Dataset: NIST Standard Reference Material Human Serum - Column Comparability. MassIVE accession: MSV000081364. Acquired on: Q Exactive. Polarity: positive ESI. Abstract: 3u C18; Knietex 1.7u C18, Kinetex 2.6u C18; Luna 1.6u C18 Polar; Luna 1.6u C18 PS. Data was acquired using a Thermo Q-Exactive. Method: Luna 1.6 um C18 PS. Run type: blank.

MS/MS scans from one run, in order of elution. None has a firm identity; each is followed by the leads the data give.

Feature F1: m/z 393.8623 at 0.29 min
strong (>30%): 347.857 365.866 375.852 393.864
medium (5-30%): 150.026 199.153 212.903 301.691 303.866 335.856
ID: Neutral losses: H2O to 375.852, CO to 365.866, CH2O2 to 347.857. Ranked ion formulas (unconfirmed): C10H3BrCl2N3O5+ 0.15.

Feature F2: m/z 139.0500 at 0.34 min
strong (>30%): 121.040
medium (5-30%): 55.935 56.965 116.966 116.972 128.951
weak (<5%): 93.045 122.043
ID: Tentative composition C6H7N2O2+. Another ion of the same compound would help confirm this. Confidence 0.88.
Assigned peaks: 93.045 C5H5N2+ (CH2O2 lost); 121.040 C6H5N2O+ (H2O lost)

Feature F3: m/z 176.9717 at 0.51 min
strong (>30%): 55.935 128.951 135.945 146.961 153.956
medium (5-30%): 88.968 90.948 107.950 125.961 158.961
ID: Reads as inorganic or metal-containing ion. Confidence 0.80.
